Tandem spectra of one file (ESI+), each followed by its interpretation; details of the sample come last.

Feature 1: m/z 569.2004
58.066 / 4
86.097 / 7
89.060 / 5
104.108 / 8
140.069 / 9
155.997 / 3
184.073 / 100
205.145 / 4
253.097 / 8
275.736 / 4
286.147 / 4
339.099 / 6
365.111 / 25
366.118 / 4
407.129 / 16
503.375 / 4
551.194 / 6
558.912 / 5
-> Small ions: 104.108 C5H14NO+, 89.060 C4H9O2+, 86.097 C5H12N+. Observed at 4.7 min.

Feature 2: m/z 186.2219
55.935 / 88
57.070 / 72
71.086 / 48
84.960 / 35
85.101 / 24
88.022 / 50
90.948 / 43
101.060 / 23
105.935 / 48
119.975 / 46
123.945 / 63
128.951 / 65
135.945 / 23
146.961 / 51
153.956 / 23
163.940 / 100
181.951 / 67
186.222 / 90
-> Ion formula C12H28N+; adduct and structure open. A better scan would help confirm this. Much of the strong signal is not assigned to this ion. Observed at 4.2 min.

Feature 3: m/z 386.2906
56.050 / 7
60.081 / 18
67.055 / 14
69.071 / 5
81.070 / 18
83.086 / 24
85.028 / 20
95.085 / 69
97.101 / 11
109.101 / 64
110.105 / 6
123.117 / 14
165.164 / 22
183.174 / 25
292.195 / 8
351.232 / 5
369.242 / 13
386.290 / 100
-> C21H40NO5+; most likely C21H39NO5 as [M+H]+. No structure assigned. Observed at 4.2 min.
Peak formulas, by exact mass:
  56.050 C3H6N+
  60.081 C3H10N+
  67.055 C5H7+
  69.071 C5H9+
  81.070 C6H9+
  83.086 C6H11+
  85.028 C4H5O2+
  95.085 C7H11+
  97.101 C7H13+
  109.101 C8H13+
  123.117 C9H15+
  165.164 C12H21+
  183.174 C12H23O+
  386.290 C21H40NO5+ (precursor)

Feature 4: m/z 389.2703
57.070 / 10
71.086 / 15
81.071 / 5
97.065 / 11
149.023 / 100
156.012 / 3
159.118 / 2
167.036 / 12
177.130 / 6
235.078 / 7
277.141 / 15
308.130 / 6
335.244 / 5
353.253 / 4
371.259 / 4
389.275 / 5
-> Ion formula C24H37O4+; adduct and structure open. A better scan would help confirm this. Observed at 4.5 min.
Peak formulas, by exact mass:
  57.070 C4H9+
  71.086 C5H11+
  81.071 C6H9+
  97.065 C6H9O+
  149.023 C8H5O3+

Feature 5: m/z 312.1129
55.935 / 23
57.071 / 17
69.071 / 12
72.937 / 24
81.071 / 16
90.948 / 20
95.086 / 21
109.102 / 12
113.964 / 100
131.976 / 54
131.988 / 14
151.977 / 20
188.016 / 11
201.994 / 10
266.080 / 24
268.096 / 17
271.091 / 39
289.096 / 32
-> Small ions: 95.086 C7H11+, 81.071 C6H9+, 69.071 C5H9+, 57.071 C4H9+. Observed at 4.7 min.

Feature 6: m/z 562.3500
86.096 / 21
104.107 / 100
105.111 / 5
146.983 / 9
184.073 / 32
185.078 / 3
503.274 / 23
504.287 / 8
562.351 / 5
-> A weak lead: LPC 18:0;O, C26H54NO8P, [M+Na]+. Observed at 4.6 min.
Peak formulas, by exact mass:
  86.096 C5H12N+
  104.107 C5H14NO+
  146.983 C4H4O4P+
  503.274 C23H45NaO8P+
  562.351 C26H54NNaO8P+ (precursor)

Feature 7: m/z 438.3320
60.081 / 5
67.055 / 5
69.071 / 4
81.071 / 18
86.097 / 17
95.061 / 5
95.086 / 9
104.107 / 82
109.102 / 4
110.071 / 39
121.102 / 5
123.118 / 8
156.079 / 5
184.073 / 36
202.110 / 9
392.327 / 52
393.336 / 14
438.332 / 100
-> Precursor loses CH2O2 to 392.327. Ranked ion formulas (unconfirmed): C24H44N3O4+ (94% of fragment height). Top candidate: [M+H]+ of C24H43N3O4. If C24H44N3O4+: fragment formulas: 392.327 C23H42N3O2+, 123.118 C9H15+, 121.102 C9H13+, 110.071 C5H8N3+, 109.102 C8H13+, 104.107 C5H14NO+, 95.086 C7H11+, 95.061 C5H7N2+, 86.097 C5H12N+, 81.071 C6H9+, 69.071 C5H9+, 67.055 C5H7+, 60.081 C3H10N+. Observed at 4.7 min.

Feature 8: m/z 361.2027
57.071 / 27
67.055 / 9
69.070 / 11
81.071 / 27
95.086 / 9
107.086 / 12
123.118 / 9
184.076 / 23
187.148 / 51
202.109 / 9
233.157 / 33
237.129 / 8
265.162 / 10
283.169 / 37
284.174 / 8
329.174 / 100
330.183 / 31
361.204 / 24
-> Best ion formula, uncertain: C21H29O5+. Observed at 4.4 min.
Peak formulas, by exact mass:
  57.071 C4H9+
  67.055 C5H7+
  69.070 C5H9+
  81.071 C6H9+
  95.086 C7H11+
  107.086 C8H11+
  187.148 C14H19+
  283.169 C19H23O2+
  329.174 C20H25O4+
  330.183 C20H26O4+•
  361.204 C21H29O5+ (precursor)

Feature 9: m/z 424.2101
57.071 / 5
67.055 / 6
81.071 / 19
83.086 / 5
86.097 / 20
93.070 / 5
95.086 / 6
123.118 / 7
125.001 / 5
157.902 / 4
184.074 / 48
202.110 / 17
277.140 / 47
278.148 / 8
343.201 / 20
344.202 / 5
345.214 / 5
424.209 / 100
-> Small ions: 123.118 C9H15+, 95.086 C7H11+, 93.070 C7H9+, 86.097 C5H12N+, 81.071 C6H9+, 67.055 C5H7+, 57.071 C4H9+. Observed at 4.7 min.

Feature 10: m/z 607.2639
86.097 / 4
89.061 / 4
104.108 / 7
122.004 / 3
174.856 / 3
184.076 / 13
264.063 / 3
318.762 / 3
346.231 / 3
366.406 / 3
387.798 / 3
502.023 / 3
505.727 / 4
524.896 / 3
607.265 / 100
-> Small ions: 104.108 C5H14NO+, 89.061 C4H9O2+, 86.097 C5H12N+. Observed at 4.4 min.

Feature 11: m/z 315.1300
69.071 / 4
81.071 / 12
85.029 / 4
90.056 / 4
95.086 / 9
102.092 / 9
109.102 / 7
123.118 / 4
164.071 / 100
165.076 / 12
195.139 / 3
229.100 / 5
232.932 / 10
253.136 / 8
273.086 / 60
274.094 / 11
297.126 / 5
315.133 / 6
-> Small ions: 109.102 C8H13+, 95.086 C7H11+, 81.071 C6H9+. Observed at 4.2 min.

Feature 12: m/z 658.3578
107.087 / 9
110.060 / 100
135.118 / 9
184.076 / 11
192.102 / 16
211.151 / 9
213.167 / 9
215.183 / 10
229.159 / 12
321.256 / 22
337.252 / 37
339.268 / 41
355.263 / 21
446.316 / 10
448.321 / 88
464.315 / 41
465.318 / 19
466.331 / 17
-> Unknown. Observed at 4.7 min.

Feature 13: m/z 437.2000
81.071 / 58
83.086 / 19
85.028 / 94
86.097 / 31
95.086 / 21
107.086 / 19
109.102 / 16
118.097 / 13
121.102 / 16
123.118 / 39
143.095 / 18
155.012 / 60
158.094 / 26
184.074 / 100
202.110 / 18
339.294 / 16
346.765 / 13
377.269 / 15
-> Small ions: 123.118 C9H15+, 118.097 C4H12N3O+, 109.102 C8H13+, 107.086 C8H11+, 95.086 C7H11+, 86.097 C5H12N+, 85.028 C4H5O2+, 83.086 C6H11+, 81.071 C6H9+. Observed at 4.6 min.

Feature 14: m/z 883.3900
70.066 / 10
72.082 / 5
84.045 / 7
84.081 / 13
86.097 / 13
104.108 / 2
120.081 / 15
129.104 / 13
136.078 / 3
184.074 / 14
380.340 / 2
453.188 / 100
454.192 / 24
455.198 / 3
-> Small ions: 120.081 C8H10N+, 86.097 C5H12N+, 84.081 C5H10N+, 84.045 C4H6NO+, 70.066 C4H8N+. Observed at 4.7 min.

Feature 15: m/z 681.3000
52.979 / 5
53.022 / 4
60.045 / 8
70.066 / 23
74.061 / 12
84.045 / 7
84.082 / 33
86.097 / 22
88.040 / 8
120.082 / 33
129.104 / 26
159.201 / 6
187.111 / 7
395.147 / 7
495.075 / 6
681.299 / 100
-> Small ions: 88.040 C3H6NO2+, 86.097 C5H12N+, 84.082 C5H10N+, 84.045 C4H6NO+, 74.061 C3H8NO+, 70.066 C4H8N+, 60.045 C2H6NO+. Observed at 4.2 min.

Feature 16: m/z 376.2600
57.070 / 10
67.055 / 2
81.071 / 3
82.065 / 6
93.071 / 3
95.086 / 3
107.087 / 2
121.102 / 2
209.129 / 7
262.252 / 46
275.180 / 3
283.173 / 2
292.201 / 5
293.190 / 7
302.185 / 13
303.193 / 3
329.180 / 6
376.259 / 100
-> Best ion formula, uncertain: C21H34N3O3+. The call may need more than this one scan. Observed at 4.6 min.
Peak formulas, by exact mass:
  57.070 C4H9+
  67.055 C5H7+
  81.071 C6H9+
  82.065 C5H8N+
  93.071 C7H9+
  95.086 C7H11+
  209.129 C11H17N2O2+
  262.252 C18H32N+
  292.201 C16H26N3O2+
  302.185 C17H24N3O2+
  376.259 C21H34N3O3+ (precursor)
Candidates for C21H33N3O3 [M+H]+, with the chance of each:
  CC(C)(C)C(=O)Nc1cc(NC(=O)C(C)(C)C)cc(NC(=O)C(C)(C)C)c1, p=22%
  CC(C)(C)C(=O)Nc1cccc(NC(=O)C(C)(C)C)c1NC(=O)C(C)(C)C, p=3%
  something else, p=75%

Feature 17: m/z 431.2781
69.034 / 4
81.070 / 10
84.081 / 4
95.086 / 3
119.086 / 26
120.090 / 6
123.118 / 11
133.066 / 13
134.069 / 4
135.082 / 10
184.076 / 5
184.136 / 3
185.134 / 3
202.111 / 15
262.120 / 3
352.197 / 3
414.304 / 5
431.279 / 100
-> Small ions: 119.086 C9H11+, 95.086 C7H11+, 84.081 C5H10N+, 81.070 C6H9+, 69.034 C4H5O+. Observed at 4.3 min.

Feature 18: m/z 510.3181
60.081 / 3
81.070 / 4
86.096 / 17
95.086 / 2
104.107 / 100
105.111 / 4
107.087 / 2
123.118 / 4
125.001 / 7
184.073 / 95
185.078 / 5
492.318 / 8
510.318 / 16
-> A weak lead: LPC 16:1;O, C24H48NO8P, [M+H]+. Observed at 4.7 min.
Peak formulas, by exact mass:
  81.070 C6H9+
  86.096 C5H12N+
  104.107 C5H14NO+
  184.073 C5H15NO4P+
  510.318 C24H49NO8P+ (precursor)

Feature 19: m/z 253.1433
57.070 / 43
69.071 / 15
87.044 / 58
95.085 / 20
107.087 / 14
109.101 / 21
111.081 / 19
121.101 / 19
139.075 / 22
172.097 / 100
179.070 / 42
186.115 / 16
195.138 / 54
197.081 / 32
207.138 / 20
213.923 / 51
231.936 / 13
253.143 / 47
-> C14H21O4+; most likely C14H20O4 as [M+H]+. No structure assigned. A better scan would help confirm this. Observed at 4.2 min.
Peak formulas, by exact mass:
  57.070 C4H9+
  69.071 C5H9+
  87.044 C4H7O2+
  95.085 C7H11+
  109.101 C8H13+
  111.081 C7H11O+
  121.101 C9H13+
  139.075 C8H11O2+
  179.070 C10H11O3+
  195.138 C12H19O2+
  197.081 C10H13O4+
  207.138 C13H19O2+
  253.143 C14H21O4+ (precursor)

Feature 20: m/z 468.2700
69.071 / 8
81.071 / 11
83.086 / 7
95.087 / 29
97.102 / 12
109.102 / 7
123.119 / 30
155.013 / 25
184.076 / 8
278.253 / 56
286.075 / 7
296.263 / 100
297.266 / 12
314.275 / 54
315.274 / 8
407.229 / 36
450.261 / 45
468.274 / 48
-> Precursor loses H2O to 450.261. Small ions: 83.086 C6H11+, 81.071 C6H9+, 69.071 C5H9+. Observed at 4.2 min.

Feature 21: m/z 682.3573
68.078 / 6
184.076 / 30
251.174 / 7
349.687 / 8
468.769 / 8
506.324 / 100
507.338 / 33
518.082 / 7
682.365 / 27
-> Precursor loses C6H8O6 to 506.324. Ranked ion formulas (unconfirmed): C38H52NO10+ (69% of fragment height). Observed at 4.7 min.

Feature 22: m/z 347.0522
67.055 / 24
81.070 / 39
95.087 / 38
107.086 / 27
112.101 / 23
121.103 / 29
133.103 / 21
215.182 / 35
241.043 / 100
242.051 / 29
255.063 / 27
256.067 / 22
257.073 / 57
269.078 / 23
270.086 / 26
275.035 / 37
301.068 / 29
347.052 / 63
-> Small ions: 107.086 C8H11+, 81.070 C6H9+, 67.055 C5H7+. Observed at 4.3 min.

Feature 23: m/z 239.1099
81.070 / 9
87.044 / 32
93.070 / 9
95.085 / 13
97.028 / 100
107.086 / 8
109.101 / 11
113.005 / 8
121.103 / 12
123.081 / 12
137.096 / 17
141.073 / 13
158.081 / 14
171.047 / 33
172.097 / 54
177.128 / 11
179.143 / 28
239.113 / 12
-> Precursor loses C5H8 to 171.047. Small ions: 123.081 C8H11O+, 109.101 C8H13+, 107.086 C8H11+, 95.085 C7H11+, 93.070 C7H9+, 87.044 C4H7O2+, 81.070 C6H9+. Observed at 4.5 min.

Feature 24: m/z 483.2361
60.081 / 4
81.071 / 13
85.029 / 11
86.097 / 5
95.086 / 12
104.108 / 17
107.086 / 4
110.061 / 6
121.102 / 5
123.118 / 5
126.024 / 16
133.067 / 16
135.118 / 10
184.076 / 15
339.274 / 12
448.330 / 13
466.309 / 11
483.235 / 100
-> Small ions: 110.061 C6H8NO+, 107.086 C8H11+, 95.086 C7H11+, 86.097 C5H12N+, 85.029 C4H5O2+, 81.071 C6H9+, 60.081 C3H10N+. Observed at 4.7 min.

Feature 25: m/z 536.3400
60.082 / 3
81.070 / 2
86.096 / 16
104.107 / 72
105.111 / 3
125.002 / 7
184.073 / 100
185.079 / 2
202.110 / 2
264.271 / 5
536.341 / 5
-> Small ions: 104.107 C5H14NO+, 86.096 C5H12N+. Observed at 4.6 min.

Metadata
Species: Homo sapiens
Mass spectrometer: Q Exactive
Preparation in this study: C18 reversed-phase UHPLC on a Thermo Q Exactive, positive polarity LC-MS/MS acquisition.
Method: C18 RP-UHPLC, positive mode, Q Exactive
Material: blood plasma
Title: ONR HumanStudy
